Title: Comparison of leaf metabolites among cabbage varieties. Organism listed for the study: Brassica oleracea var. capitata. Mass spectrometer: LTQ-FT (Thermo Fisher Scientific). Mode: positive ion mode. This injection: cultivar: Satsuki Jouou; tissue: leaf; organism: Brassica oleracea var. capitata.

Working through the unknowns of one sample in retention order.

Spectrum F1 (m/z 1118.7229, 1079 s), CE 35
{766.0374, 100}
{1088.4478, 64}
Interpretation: Ion formula probably C60H96N9O11+. Another ion of the same compound would help confirm this. Much of the strong signal is not assigned to this ion.

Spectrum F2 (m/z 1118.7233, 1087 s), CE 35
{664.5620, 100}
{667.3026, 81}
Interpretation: Ion formula probably C60H96N9O11+. Another ion of the same compound would help confirm this. Estimated probability 0.61.

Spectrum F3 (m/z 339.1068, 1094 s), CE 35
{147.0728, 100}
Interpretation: Likely siloxane background ion. A better scan would help confirm this. Estimated probability 0.93.

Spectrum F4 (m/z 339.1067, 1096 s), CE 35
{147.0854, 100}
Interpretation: Likely siloxane background ion. A better scan would help confirm this. Estimated probability 0.93.

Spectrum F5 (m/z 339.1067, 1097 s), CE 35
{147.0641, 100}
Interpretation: Likely siloxane background ion. A better scan would help confirm this. Estimated probability 0.93.

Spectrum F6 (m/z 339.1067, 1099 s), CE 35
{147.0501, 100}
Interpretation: Likely siloxane background ion. A better scan would help confirm this. Estimated probability 0.93.

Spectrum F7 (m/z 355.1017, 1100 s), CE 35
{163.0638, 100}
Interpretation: The ion is C16H19O9+. A better scan would help confirm this. Much of the strong signal is not assigned to this ion.

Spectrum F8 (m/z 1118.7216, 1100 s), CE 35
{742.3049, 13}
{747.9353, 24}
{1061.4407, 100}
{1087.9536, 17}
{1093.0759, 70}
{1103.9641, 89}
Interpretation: Ion formula probably C60H96N9O11+. Another ion of the same compound would help confirm this. Much of the strong signal is not assigned to this ion.

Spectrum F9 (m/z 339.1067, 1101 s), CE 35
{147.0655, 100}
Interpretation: Likely siloxane background ion. A better scan would help confirm this. Estimated probability 0.93.

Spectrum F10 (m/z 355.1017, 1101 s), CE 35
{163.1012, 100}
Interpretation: The ion is C16H19O9+. A better scan would help confirm this. Much of the strong signal is not assigned to this ion.

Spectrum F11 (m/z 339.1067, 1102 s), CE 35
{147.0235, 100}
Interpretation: Likely siloxane background ion. A better scan would help confirm this. Estimated probability 0.93.

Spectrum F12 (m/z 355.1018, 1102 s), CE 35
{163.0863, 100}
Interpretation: The ion is C16H19O9+. A better scan would help confirm this. Much of the strong signal is not assigned to this ion.

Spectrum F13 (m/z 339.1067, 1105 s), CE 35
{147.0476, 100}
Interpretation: Likely siloxane background ion. A better scan would help confirm this. Estimated probability 0.93.

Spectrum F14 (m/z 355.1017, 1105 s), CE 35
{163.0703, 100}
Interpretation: The ion is C16H19O9+. A better scan would help confirm this. Much of the strong signal is not assigned to this ion.

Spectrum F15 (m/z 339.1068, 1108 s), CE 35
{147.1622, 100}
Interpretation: Likely siloxane background ion. A better scan would help confirm this. Estimated probability 0.93.

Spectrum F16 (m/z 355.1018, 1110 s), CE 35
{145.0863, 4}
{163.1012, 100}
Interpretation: The ion is C16H19O9+. A better scan would help confirm this. Much of the strong signal is not assigned to this ion.
